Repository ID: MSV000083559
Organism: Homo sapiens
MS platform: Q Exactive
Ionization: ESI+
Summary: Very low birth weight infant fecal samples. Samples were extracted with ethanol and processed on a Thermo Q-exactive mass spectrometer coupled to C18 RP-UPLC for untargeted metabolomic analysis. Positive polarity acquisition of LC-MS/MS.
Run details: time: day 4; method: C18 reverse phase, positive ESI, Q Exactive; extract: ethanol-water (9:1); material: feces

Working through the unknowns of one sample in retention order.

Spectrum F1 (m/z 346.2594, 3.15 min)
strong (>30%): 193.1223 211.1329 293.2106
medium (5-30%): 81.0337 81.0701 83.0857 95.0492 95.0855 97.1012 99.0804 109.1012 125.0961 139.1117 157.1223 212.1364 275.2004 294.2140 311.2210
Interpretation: C18H36NO5+; most likely C18H32O5 as [M+NH4]+. No structure assigned.
Fragment ions: 81.0337 C5H5O+ | 81.0701 C6H9+ | 83.0857 C6H11+ | 95.0492 C6H7O+ | 95.0855 C7H11+ | 97.1012 C7H13+ | 99.0804 C6H11O+ | 109.1012 C8H13+ | 125.0961 C8H13O+ | 139.1117 C9H15O+ | 157.1223 C9H17O2+ (loss of C9H19NO3) | 275.2004 C18H27O2+ (loss of H9NO3) | 293.2106 C18H29O3+ (loss of 2 H2O + NH3) | 311.2210 C18H31O4+ (loss of H2O + NH3)

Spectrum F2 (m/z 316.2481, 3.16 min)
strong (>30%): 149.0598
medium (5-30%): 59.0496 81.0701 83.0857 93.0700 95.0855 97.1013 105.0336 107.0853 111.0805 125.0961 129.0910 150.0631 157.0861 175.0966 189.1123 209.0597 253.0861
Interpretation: Ion formula C17H34NO4+; adduct and structure open. This scan alone may not settle the call.
Fragment ions: 59.0496 C3H7O+ | 81.0701 C6H9+ | 83.0857 C6H11+ | 93.0700 C7H9+ | 95.0855 C7H11+ | 97.1013 C7H13+ | 105.0336 C7H5O+ | 107.0853 C8H11+ | 111.0805 C7H11O+ | 125.0961 C8H13O+ (loss of C9H21NO3) | 129.0910 C7H13O2+ (loss of C10H21NO2) | 149.0598 C9H9O2+ (loss of C8H25NO2) | 157.0861 C8H13O3+ (loss of C9H21NO) | 175.0966 C8H15O4+ (loss of C9H19N) | 189.1123 C9H17O4+ (loss of C8H17N)

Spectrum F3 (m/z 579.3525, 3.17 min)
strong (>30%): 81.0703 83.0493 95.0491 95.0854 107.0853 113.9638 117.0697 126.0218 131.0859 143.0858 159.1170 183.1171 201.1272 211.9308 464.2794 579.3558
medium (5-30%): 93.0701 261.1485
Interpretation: Low-mass fragments fit 159.1170 C12H15+, 143.0858 C11H11+, 131.0859 C10H11+, 117.0697 C9H9+, 107.0853 C8H11+, 95.0854 C7H11+, 93.0701 C7H9+, 83.0493 C5H7O+, 81.0703 C6H9+.

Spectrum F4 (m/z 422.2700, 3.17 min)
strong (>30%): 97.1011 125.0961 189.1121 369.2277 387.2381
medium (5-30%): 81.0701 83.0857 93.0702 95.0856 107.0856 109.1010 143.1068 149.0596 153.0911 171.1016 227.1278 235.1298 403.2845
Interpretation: Low-mass fragments fit 109.1010 C8H13+, 107.0856 C8H11+, 97.1011 C7H13+, 95.0856 C7H11+, 93.0702 C7H9+, 83.0857 C6H11+, 81.0701 C6H9+.

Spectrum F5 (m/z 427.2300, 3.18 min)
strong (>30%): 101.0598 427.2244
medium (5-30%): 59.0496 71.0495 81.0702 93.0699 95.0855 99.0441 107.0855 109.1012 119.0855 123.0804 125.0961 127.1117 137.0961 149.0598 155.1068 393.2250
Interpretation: Tentative formulas, best first: C22H35O8+, score 0.24; C26H35O3S+, score 0.12. Low-mass fragments fit 119.0855 C9H11+, 109.1012 C8H13+, 107.0855 C8H11+, 95.0855 C7H11+, 93.0699 C7H9+, 81.0702 C6H9+, 71.0495 C4H7O+, 59.0496 C3H7O+.

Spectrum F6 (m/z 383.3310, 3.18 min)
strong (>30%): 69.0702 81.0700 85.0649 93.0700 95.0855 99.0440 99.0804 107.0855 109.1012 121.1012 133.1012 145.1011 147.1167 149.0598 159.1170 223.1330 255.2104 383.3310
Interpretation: Tentative composition C27H43O+. Likely class: Steroids and steroid derivatives.
Fragment ions: 69.0702 C5H9+ | 81.0700 C6H9+ | 85.0649 C5H9O+ | 93.0700 C7H9+ | 95.0855 C7H11+ | 99.0804 C6H11O+ | 107.0855 C8H11+ | 109.1012 C8H13+ | 121.1012 C9H13+ | 133.1012 C10H13+ | 145.1011 C11H13+ | 147.1167 C11H15+ | 159.1170 C12H15+ | 255.2104 C19H27+ (loss of C8H16O) | 383.3310 C27H43O+ precursor

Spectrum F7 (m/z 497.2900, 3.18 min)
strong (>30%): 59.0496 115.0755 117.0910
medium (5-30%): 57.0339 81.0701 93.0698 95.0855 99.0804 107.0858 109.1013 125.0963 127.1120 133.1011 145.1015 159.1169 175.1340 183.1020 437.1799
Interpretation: Tentative formulas, best first: C30H41O6+, score 0.64. If C30H41O6+: assigned ions: 183.1020 C10H15O3+, 175.1340 C9H19O3+, 159.1169 C12H15+, 145.1015 C11H13+, 133.1011 C10H13+, 127.1120 C8H15O+, 125.0963 C8H13O+, 117.0910 C6H13O2+, 115.0755 C6H11O2+, 109.1013 C8H13+, 107.0858 C8H11+, 99.0804 C6H11O+, 95.0855 C7H11+, 93.0698 C7H9+, 81.0701 C6H9+, 59.0496 C3H7O+, 57.0339 C3H5O+.

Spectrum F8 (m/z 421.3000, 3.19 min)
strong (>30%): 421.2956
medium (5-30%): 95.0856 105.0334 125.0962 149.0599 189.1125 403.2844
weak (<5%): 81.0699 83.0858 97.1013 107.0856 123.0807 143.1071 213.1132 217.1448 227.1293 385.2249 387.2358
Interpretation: Low-mass fragments fit 143.1071 C8H15O2+, 123.0807 C8H11O+, 107.0856 C8H11+, 97.1013 C7H13+, 95.0856 C7H11+, 83.0858 C6H11+, 81.0699 C6H9+.
